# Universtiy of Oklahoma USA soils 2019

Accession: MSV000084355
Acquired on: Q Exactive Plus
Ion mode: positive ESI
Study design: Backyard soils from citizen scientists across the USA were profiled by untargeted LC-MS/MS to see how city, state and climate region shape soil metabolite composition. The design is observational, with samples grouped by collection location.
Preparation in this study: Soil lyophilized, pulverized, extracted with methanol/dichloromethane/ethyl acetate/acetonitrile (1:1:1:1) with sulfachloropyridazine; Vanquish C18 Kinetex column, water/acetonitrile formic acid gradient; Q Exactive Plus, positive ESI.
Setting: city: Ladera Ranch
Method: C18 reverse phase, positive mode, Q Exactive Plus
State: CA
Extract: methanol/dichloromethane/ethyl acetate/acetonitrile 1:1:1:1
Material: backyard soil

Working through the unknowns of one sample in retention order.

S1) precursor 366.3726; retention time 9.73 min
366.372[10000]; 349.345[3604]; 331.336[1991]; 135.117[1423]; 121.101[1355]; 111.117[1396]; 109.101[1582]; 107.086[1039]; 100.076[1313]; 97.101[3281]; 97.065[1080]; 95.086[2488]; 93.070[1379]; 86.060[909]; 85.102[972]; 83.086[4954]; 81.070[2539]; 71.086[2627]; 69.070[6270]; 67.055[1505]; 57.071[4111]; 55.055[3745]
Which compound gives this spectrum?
C24H48NO+; most likely C24H47NO as [M+H]+. No structure assigned.
Assigned peaks: 366.372 = C24H48NO+ precursor | 349.345 = C24H45O+ (NH3 lost) | 331.336 = C24H43+ (H2O + NH3 lost) | 135.117 = C10H15+ | 121.101 = C9H13+ | 111.117 = C8H15+ | 109.101 = C8H13+ | 107.086 = C8H11+ | 100.076 = C5H10NO+ | 97.101 = C7H13+ | 97.065 = C6H9O+ | 95.086 = C7H11+ | 93.070 = C7H9+ | 86.060 = C4H8NO+ | 85.102 = C6H13+ | 83.086 = C6H11+ | 81.070 = C6H9+ | 71.086 = C5H11+ | 69.070 = C5H9+ | 67.055 = C5H7+ | 57.071 = C4H9+ | 55.055 = C4H7+

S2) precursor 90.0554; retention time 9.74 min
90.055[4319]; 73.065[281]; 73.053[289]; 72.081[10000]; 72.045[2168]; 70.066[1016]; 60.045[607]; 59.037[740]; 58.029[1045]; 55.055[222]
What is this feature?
Tentative composition C3H8NO2+.

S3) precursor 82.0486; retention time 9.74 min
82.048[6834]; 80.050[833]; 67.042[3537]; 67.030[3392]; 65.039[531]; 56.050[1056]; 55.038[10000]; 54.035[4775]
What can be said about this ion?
Mass differences fit HCN to 55.038.

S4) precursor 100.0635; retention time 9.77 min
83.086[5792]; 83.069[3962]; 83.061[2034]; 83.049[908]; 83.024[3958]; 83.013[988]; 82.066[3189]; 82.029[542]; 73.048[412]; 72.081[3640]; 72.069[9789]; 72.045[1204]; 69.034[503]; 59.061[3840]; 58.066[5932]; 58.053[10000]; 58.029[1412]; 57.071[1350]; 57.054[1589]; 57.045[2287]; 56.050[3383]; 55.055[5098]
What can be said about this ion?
Mass differences fit CO to 72.069, C2H2O to 58.053. Small ions: 83.061 C4H7N2+, 72.045 C3H6NO+, 69.034 C4H5O+, 59.061 C2H7N2+, 58.066 C3H8N+, 58.029 C2H4NO+, 57.045 C2H5N2+, 56.050 C3H6N+, 55.055 C4H7+.

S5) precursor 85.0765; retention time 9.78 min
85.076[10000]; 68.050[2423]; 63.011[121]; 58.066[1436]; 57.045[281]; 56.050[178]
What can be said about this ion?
C4H9N2+; most likely C4H8N2 as [M+H]+. No structure assigned.
Possible structures for C4H8N2 [M+H]+ (probability): 4-aminobutanenitrile, N#CCCCN: 0.06 | 2-methylpropane-1,3-diimine, CC(C=N)C=N: 0.04 | other: 0.90
Assigned peaks: 85.076 = C4H9N2+ precursor | 68.050 = C4H6N+ (NH3 lost) | 58.066 = C3H8N+ (HCN lost) | 57.045 = C2H5N2+ (C2H4 lost) | 56.050 = C3H6N+ (CH3N lost)

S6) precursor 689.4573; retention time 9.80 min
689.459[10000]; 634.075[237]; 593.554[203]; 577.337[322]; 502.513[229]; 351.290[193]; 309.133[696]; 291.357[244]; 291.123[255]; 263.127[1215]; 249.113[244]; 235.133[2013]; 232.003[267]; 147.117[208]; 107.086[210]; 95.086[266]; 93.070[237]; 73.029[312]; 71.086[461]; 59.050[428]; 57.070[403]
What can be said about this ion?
Formula candidates: C38H66NaO9+, score 0.10. Small ions: 147.117 C11H15+, 107.086 C8H11+, 95.086 C7H11+, 93.070 C7H9+, 73.029 C3H5O2+, 71.086 C5H11+, 59.050 C3H7O+, 57.070 C4H9+.

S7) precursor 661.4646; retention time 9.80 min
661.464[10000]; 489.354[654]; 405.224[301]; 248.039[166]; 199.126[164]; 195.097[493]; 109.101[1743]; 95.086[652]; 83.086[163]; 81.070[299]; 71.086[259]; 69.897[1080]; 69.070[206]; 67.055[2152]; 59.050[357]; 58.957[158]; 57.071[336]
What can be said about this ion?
Tentative composition C37H66NaO8+.
Assigned peaks: 661.464 = C37H66NaO8+ precursor | 489.354 = C28H50NaO5+ | 405.224 = C21H34NaO6+ | 109.101 = C8H13+ | 95.086 = C7H11+ | 83.086 = C6H11+ | 81.070 = C6H9+ | 71.086 = C5H11+ | 69.070 = C5H9+ | 67.055 = C5H7+ | 59.050 = C3H7O+ | 57.071 = C4H9+

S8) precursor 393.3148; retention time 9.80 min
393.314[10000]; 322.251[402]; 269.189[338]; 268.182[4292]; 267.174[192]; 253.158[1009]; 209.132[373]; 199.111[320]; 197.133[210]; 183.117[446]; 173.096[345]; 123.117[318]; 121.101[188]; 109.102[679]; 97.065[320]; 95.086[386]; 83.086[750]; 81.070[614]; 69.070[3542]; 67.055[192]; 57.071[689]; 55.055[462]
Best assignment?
Tentatively Ergosta-4,6,8(14),22-tetraen-3-one, CC(C)C(C)C=CC(C)C1CCC2=C3C=CC4=CC(=O)CCC4(C)C3CCC21C (C28H40O, [M+H]+).
Possible structures for C28H40O [M+H]+ (probability): Ergosta-4,6,8(14),22-tetraen-3-one, CC(C)C(C)C=CC(C)C1CCC2=C3C=CC4=CC(=O)CCC4(C)C3CCC21C: 0.66 | other: 0.34
Assigned peaks: 393.314 = C28H41O+ precursor | 269.189 = C19H25O+ | 268.182 = C19H24O+• | 267.174 = C19H23O+ | 253.158 = C18H21O+ | 209.132 = C16H17+ | 199.111 = C14H15O+ | 197.133 = C15H17+ | 183.117 = C14H15+ | 173.096 = C12H13O+ | 123.117 = C9H15+ | 121.101 = C9H13+ | 109.102 = C8H13+ | 97.065 = C6H9O+ | 95.086 = C7H11+ | 83.086 = C6H11+ | 81.070 = C6H9+ | 69.070 = C5H9+ | 67.055 = C5H7+ | 57.071 = C4H9+ | 55.055 = C4H7+

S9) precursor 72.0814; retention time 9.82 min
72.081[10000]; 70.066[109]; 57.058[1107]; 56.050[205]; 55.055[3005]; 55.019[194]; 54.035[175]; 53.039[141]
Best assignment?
C4H10N+; most likely C4H9N as [M+H]+. No structure assigned.
Possible structures (probability): Pyrrolidine, C1CCNC1 as [M+H]+: 0.42 | 1-amino-2-methylpropan-2-ol, CC(C)(O)CN as [M+H-H2O]+: 0.05 | other: 0.53
Assigned peaks: 72.081 = C4H10N+ precursor | 56.050 = C3H6N+ (CH4 lost) | 55.055 = C4H7+ (NH3 lost)

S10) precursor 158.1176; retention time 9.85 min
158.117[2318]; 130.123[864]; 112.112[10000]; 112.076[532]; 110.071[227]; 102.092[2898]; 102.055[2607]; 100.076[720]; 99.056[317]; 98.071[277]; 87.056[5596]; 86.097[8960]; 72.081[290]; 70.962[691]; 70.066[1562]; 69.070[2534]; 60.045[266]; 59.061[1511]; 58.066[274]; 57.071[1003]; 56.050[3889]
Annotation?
C8H16NO2+; most likely C8H15NO2 as [M+H]+. No structure assigned.
Possible structures for C8H15NO2 [M+H]+ (probability): 2-(ethenylamino)-4-methylpentanoic acid, C=CNC(CC(C)C)C(=O)O: 0.13 | 2-methyl-4-(2-methylpropyl)-1,3-oxazolidin-5-one, CC(C)CC1NC(C)OC1=O: 0.04 | other: 0.83
Assigned peaks: 158.117 = C8H16NO2+ precursor | 130.123 = C7H16NO+ (CO lost) | 112.112 = C7H14N+ (CH2O2 lost) | 112.076 = C6H10NO+ (C2H6O lost) | 102.092 = C5H12NO+ (C3H4O lost) | 102.055 = C4H8NO2+ (C4H8 lost) | 100.076 = C5H10NO+ (C3H6O lost) | 86.097 = C5H12N+ (C3H4O2 lost) | 70.066 = C4H8N+ (C4H8O2 lost) | 69.070 = C5H9+ (C3H7NO2 lost) | 57.071 = C4H9+ | 56.050 = C3H6N+

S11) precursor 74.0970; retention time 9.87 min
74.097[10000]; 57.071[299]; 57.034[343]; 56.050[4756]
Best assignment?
Tentative composition C4H12N+.

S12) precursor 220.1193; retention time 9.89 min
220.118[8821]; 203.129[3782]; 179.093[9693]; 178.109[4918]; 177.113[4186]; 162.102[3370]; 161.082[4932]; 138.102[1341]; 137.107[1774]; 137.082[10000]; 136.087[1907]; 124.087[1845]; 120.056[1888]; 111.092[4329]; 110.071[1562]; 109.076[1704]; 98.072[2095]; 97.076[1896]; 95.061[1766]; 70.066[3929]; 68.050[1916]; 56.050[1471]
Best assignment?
Tentative composition C10H14N5O+.
Assigned peaks: 220.118 = C10H14N5O+ precursor | 179.093 = C8H11N4O+ (C2H3N lost) | 178.109 = C8H12N5+ (C2H2O lost) | 161.082 = C8H9N4+ (C2H5NO lost) | 138.102 = C7H12N3+ (C3H2N2O lost) | 137.107 = C8H13N2+ (C2HN3O lost) | 137.082 = C6H9N4+ (C4H5NO lost) | 136.087 = C7H10N3+ (C3H4N2O lost) | 124.087 = C6H10N3+ (C4H4N2O lost) | 120.056 = C6H6N3+ | 111.092 = C6H11N2+ | 110.071 = C5H8N3+ | 109.076 = C6H9N2+ | 98.072 = C4H8N3+ | 97.076 = C5H9N2+ | 95.061 = C5H7N2+ | 70.066 = C4H8N+ | 68.050 = C4H6N+ | 56.050 = C3H6N+

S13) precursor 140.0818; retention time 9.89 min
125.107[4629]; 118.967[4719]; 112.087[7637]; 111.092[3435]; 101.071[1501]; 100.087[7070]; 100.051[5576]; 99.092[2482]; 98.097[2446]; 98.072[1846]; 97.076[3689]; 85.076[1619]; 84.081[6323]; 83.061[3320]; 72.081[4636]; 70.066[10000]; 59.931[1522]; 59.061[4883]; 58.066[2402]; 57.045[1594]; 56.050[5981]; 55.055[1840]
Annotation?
Tentative composition C6H10N3O+.
Assigned peaks: 112.087 = C5H10N3+ (CO lost) | 101.071 = C4H9N2O+ (C2HN lost) | 100.051 = C3H6N3O+ (C3H4 lost) | 98.072 = C4H8N3+ (C2H2O lost) | 97.076 = C5H9N2+ (HNCO lost) | 85.076 = C4H9N2+ (C2HNO lost) | 84.081 = C5H10N+ (CN2O lost) | 83.061 = C4H7N2+ (C2H3NO lost) | 72.081 = C4H10N+ (C2N2O lost) | 70.066 = C4H8N+ (C2H2N2O lost) | 59.061 = C2H7N2+ (C4H3NO lost) | 58.066 = C3H8N+ (C3H2N2O lost) | 57.045 = C2H5N2+ (C4H5NO lost) | 56.050 = C3H6N+ (C3H4N2O lost) | 55.055 = C4H7+ (C2H3N3O lost)

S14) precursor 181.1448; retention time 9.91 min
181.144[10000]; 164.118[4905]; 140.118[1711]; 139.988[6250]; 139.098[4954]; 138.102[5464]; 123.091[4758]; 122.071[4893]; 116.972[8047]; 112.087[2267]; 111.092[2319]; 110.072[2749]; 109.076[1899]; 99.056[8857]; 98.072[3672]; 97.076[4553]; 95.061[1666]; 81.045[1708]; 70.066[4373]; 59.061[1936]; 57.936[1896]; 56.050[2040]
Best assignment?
Tentative composition C9H17N4+.
Assigned peaks: 181.144 = C9H17N4+ precursor | 164.118 = C9H14N3+ (NH3 lost) | 140.118 = C7H14N3+ (C2H3N lost) | 139.098 = C6H11N4+ (C3H6 lost) | 138.102 = C7H12N3+ (C2H5N lost) | 123.091 = C7H11N2+ (C2H6N2 lost) | 122.071 = C6H8N3+ (C3H9N lost) | 112.087 = C5H10N3+ (C4H7N lost) | 111.092 = C6H11N2+ (C3H6N2 lost) | 110.072 = C5H8N3+ (C4H9N lost) | 109.076 = C6H9N2+ (C3H8N2 lost) | 98.072 = C4H8N3+ (C5H9N lost) | 97.076 = C5H9N2+ (C4H8N2 lost) | 95.061 = C5H7N2+ (C4H10N2 lost) | 81.045 = C4H5N2+ | 70.066 = C4H8N+ | 59.061 = C2H7N2+ | 56.050 = C3H6N+

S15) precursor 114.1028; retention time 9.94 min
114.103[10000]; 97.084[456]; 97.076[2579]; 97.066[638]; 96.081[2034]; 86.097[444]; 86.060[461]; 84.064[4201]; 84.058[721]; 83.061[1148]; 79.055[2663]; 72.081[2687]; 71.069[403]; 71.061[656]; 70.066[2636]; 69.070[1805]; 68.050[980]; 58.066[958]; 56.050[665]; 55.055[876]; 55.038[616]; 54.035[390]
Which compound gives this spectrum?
Tentative composition C5H12N3+.

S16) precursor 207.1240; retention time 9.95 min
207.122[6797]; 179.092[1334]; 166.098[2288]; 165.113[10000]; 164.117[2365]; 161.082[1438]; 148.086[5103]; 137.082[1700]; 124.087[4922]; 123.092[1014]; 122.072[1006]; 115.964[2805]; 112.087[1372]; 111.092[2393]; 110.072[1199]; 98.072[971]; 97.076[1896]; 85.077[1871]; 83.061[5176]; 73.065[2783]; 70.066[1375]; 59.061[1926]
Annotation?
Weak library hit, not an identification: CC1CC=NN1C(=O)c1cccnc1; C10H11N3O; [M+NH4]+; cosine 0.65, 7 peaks. Formula candidates: C10H15N4O+, score 0.39. Mass differences fit C2H4 to 179.092, C2H2O to 165.113, HNCO to 164.117, C2H6O to 161.082. Small ions: 148.086 C8H10N3+, 123.092 C7H11N2+, 111.092 C6H11N2+, 97.076 C5H9N2+, 85.077 C4H9N2+, 83.061 C4H7N2+, 73.065 C4H9O+, 70.066 C4H8N+, 59.061 C2H7N2+.

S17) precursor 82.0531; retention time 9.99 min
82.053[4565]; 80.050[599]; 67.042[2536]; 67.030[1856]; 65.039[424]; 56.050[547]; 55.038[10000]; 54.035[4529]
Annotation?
Small ions: 67.030 C3H3N2+, 54.035 C3H4N+.

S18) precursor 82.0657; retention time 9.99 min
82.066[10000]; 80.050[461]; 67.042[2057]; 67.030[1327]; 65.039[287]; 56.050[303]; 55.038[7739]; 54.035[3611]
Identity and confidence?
Tentative composition C5H8N+. May be an in-source fragment.

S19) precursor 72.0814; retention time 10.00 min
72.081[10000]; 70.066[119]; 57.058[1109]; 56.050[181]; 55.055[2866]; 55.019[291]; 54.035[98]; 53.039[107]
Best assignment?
C4H10N+; most likely C4H9N as [M+H]+. No structure assigned.
Possible structures (probability): Pyrrolidine, C1CCNC1 as [M+H]+: 0.42 | 1-amino-2-methylpropan-2-ol, CC(C)(O)CN as [M+H-H2O]+: 0.05 | other: 0.53
Assigned peaks: 72.081 = C4H10N+ precursor | 56.050 = C3H6N+ (CH4 lost) | 55.055 = C4H7+ (NH3 lost)

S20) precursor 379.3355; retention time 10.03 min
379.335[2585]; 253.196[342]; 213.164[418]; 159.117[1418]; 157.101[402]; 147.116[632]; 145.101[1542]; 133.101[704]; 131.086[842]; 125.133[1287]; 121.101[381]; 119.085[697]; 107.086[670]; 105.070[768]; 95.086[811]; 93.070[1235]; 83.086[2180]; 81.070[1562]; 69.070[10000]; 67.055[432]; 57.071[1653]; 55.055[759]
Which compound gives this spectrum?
The ion is C28H43+. This scan alone may not settle the call.
Possible structures (probability): Ergosterol, CC(C)C(C)C=CC(C)C1CCC2C3=CC=C4CC(O)CCC4(C)C3CCC21C as [M+H-H2O]+: 0.23 | CC(C)C(C)C=CC(C)C1CCC2C3C(O)C=C4CC(O)CCC4(C)C3CCC12C as [M+H-2H2O]+: 0.07 | CC1=C(C=CC2=CCCC3(C)C2CCC3C(C)C=CC(C)C(C)C)CC(O)CC1 as [M+H-H2O]+: 0.04 | ergosta-7,22-diene-3beta,6beta-diol, CC(C)C(C)C=CC(C)C1CCC2C3=CC(O)C4CC(O)CCC4(C)C3CCC21C as [M+H-2H2O]+: 0.03 | other: 0.63
Assigned peaks: 379.335 = C28H43+ precursor | 213.164 = C16H21+ | 159.117 = C12H15+ | 157.101 = C12H13+ | 147.116 = C11H15+ | 145.101 = C11H13+ | 133.101 = C10H13+ | 131.086 = C10H11+ | 125.133 = C9H17+ | 119.085 = C9H11+ | 107.086 = C8H11+ | 105.070 = C8H9+ | 95.086 = C7H11+ | 93.070 = C7H9+ | 83.086 = C6H11+ | 81.070 = C6H9+ | 69.070 = C5H9+ | 67.055 = C5H7+ | 57.071 = C4H9+ | 55.055 = C4H7+

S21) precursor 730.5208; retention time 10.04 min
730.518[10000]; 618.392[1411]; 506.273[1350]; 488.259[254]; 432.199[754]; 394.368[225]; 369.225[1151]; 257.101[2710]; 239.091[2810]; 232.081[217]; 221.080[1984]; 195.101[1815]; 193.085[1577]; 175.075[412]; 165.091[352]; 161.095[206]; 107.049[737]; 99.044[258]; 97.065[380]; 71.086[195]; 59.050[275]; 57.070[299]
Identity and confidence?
Formula candidates: C41H73NNaO8+, score 0.09. Small ions: 71.086 C5H11+, 59.050 C3H7O+, 57.070 C4H9+.

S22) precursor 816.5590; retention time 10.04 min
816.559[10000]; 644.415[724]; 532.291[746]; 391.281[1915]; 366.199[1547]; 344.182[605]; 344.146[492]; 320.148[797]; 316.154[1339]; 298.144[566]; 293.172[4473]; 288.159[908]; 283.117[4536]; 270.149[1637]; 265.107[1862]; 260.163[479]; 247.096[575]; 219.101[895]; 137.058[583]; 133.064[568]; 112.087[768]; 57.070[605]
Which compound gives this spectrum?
Small ions: 57.070 C4H9+.
